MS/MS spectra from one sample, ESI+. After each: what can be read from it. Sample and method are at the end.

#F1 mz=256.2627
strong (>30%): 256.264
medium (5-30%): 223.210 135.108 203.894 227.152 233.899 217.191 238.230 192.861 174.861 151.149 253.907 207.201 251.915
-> Ion formula probably C16H34NO+. A better scan would help confirm this. Much of the strong signal is not assigned to this ion. It comes off at 472 s.

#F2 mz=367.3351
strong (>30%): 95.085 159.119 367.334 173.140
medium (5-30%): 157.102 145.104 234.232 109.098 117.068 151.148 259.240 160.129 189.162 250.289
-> Ion formula probably C27H43+. A better scan would help confirm this. It comes off at 477 s.

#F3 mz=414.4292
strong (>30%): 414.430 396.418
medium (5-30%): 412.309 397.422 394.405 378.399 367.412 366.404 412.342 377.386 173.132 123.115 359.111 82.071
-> Ion formula probably C26H56NO2+. It comes off at 479 s.

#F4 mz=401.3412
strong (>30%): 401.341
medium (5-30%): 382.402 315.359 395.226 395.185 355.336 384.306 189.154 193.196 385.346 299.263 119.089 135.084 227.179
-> Ion formula probably C27H45O2+. A better scan would help confirm this. Much of the strong signal is not assigned to this ion. It comes off at 489 s.

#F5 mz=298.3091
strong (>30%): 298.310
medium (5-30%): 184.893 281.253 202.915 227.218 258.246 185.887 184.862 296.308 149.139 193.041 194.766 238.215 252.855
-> Ion formula probably C19H40NO+. A better scan would help confirm this. It comes off at 497 s.

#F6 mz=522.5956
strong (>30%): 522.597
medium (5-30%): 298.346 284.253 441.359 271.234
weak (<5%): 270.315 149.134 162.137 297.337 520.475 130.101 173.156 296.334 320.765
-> Ion formula probably C36H76N+. It comes off at 502 s.

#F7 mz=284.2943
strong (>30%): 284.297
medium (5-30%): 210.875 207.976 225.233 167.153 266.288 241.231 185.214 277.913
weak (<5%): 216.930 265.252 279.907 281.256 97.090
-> Ion formula probably C18H38NO+. It comes off at 507 s.

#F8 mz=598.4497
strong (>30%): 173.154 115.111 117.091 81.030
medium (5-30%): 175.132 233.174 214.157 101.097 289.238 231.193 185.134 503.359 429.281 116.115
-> Likely formula C30H60O10 ([M+NH4]+, ion C30H64NO10+). Confidence 0.76. It comes off at 520 s.
Assigned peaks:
  m/z 101.097 C6H13O+
  m/z 115.111 C7H15O+
  m/z 117.091 C6H13O2+
  m/z 173.154 C10H21O2+
  m/z 175.132 C9H19O3+
  m/z 185.134 C14H17+
  m/z 231.193 C13H27O3+
  m/z 233.174 C12H25O4+
  m/z 289.238 C16H33O4+
  m/z 503.359 C27H51O8+ (loss of C3H13NO2)

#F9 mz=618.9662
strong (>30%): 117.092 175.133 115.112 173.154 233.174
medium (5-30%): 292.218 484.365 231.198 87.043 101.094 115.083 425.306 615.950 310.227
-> By mass alone: 87.043 C4H7O2+. No formula scored well. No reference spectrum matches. It comes off at 531 s.

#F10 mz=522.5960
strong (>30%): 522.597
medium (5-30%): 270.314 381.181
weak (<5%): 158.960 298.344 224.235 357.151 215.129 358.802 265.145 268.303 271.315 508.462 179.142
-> Ion formula probably C36H76N+. It comes off at 541 s.

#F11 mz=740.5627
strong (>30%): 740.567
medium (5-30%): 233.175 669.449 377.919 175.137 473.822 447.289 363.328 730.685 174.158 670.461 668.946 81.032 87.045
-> Ion formula probably C40H79NNaO9+. Another ion of the same compound would help confirm this. It comes off at 545 s.

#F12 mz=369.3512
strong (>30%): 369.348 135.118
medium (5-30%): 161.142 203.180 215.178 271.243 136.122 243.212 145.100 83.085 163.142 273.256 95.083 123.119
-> Ion formula probably C27H45+. Confidence 0.82. It comes off at 576 s.
Assigned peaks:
  m/z 83.085 C6H11+
  m/z 135.118 C10H15+
  m/z 145.100 C11H13+
  m/z 203.180 C15H23+ (loss of C12H22)
  m/z 215.178 C16H23+ (loss of C11H22)
  m/z 243.212 C18H27+ (loss of C9H18)
  m/z 271.243 C20H31+ (loss of C7H14)
  m/z 273.256 C20H33+ (loss of C7H12)
  m/z 369.348 C27H45+ (precursor)

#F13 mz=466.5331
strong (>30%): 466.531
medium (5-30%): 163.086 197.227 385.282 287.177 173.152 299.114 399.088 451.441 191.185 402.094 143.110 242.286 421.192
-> Ion formula probably C32H68N+. A better scan would help confirm this. Much of the strong signal is not assigned to this ion. It comes off at 582 s.

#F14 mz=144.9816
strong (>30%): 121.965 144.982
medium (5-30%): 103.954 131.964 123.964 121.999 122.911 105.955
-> Likely inorganic or metal-containing ion. Confidence 0.80. It comes off at 597 s.

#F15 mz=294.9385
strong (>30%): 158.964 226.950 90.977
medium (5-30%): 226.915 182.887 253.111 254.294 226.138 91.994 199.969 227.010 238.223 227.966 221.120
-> Probably not a sample metabolite as such: salt cluster ion, C4O4F6Na3+. Confidence 0.97. It comes off at 597 s.

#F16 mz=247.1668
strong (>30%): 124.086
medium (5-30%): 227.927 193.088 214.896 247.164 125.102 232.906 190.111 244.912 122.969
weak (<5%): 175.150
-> Ion formula probably C12H19N6+. A better scan would help confirm this. Confidence 0.72. It comes off at 598 s.
Assigned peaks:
  m/z 124.086 C6H10N3+ (loss of C6H9N3)
  m/z 190.111 C9H12N5+ (loss of C3H7N)

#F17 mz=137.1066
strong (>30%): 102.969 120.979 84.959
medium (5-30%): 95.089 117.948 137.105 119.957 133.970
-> Ion formula probably C8H13N2+. A better scan would help confirm this. Much of the strong signal is not assigned to this ion. It comes off at 599 s.

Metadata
Organism or sample type: Homo sapiens
Instrument: maXis
Preparation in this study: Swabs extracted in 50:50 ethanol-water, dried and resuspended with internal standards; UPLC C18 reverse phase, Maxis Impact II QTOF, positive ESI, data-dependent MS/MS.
Clinical group: healthy
Material: skin swab, armpit
Method: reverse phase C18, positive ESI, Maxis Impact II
Time: Week 7
Dataset: Lululemon clothes study
